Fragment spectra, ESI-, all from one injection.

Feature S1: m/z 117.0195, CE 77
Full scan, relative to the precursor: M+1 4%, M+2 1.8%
• 73.0296,999 "C3H5O2- (CO2 lost)"
• 117.0196,439 "C4H5O4- (precursor)"
• 99.0089,101 "C4H3O3- (H2O lost)"
• 99.9260,41
ID: Tentatively Succinic acid, O=C(O)CCC(=O)O (C4H6O4, [M-H]-). (p = 0.59). Retention time: 12.1 min.
Candidates for C4H6O4 [M-H]-, with the chance of each: Succinic acid, O=C(O)CCC(=O)O (0.59); not listed (0.41)

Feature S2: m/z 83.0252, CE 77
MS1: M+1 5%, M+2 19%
• 83.0254,999 "C3H3N2O- (precursor)"
• 41.0146,521
• 68.0016,117 "C2N2O-•"
• 40.0068,96
• 79.0539,96
• 40.0193,86 "C2H2N- (HNCO lost)"
ID: Likely formula C3H4N2O ([M-H]-, ion C3H3N2O-). (p = 0.78). Retention time: 12.0 min.
Candidates for C3H4N2O [M-H]-, with the chance of each: 1,3-Dihydroimidazol-2-one, O=c1[nH]cc[nH]1 (0.28); Cyanoacetamide, N#CCC(N)=O (0.04); not listed (0.68)

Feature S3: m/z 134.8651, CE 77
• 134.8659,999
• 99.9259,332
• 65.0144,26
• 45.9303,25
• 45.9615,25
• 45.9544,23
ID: Reads as inorganic or metal-containing ion. (p = 0.65) The spectrum may be mixed. Retention time: 12.1 min.

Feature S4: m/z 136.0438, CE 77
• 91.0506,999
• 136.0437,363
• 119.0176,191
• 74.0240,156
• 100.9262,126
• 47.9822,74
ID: Best ion formula, uncertain: C4H10NO2S-. Retention time: 12.0 min.

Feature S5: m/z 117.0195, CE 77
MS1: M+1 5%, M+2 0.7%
• 73.0297,999 "C3H5O2- (CO2 lost)"
• 117.0196,420 "C4H5O4- (precursor)"
• 99.0090,100 "C4H3O3- (H2O lost)"
ID: Tentatively Succinic acid, O=C(O)CCC(=O)O or a related isomer (C4H6O4, [M-H]-). (p = 0.62). Retention time: 12.0 min.
Candidates for C4H6O4 [M-H]-, with the chance of each: Succinic acid, O=C(O)CCC(=O)O (0.44); not listed (0.56)

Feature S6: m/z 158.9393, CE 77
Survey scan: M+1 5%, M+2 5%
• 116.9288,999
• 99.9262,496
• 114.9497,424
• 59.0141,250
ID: Reads as inorganic or metal-containing ion. (p = 0.80). Retention time: 12.1 min.

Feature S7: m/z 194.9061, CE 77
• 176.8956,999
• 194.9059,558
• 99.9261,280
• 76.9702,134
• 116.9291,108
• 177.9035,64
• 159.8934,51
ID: Reads as inorganic or metal-containing ion. (p = 0.80). Retention time: 12.0 min.

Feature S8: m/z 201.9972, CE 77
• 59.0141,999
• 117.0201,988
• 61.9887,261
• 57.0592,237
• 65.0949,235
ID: No confident formula. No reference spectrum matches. Retention time: 12.1 min.

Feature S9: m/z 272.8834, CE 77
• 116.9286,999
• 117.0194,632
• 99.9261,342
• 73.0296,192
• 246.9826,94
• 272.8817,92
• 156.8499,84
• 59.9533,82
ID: Reads as inorganic or metal-containing ion. (p = 0.80) The spectrum may be mixed. Retention time: 12.0 min.

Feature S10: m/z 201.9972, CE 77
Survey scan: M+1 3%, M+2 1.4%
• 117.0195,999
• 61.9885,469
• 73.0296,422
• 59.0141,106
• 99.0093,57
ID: No confident formula. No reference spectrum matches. Retention time: 12.0 min.

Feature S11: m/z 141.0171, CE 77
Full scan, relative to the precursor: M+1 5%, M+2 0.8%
• 59.0140,999 "C2H3O2- (C2H3NaO2 lost)"
ID: Best ion formula, uncertain: C4H6NaO4-. This ion alone may not settle the call. (p = 0.89). Retention time: 12.0 min.

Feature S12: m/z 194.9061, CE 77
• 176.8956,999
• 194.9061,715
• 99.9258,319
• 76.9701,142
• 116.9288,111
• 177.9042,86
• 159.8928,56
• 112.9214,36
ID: Reads as inorganic or metal-containing ion. (p = 0.80). Retention time: 12.1 min.

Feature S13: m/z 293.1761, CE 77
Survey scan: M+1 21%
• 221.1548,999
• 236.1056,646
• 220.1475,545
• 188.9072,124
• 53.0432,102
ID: Formula candidates: C17H25O4- (score 0.86, explains 79%). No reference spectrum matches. Retention time: 12.1 min.

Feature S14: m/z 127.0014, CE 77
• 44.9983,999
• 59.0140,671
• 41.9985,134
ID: Probably not a sample metabolite as such: salt cluster ion, C3H4O4Na-. (p = 0.97). Retention time: 12.0 min.

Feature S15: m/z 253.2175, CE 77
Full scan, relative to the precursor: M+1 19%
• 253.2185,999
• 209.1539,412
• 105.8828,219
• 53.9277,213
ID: Likely formula C16H30O2 ([M-H]-, ion C16H29O2-). Retention time: 12.1 min.

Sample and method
Organism: Escherichia coli
MS platform: Thermo Orbitrap Exploris 240
Run details: treatment: untreated growth control; strain: clinical isolate; time: 4 h; material: bacterial cell pellet
Title: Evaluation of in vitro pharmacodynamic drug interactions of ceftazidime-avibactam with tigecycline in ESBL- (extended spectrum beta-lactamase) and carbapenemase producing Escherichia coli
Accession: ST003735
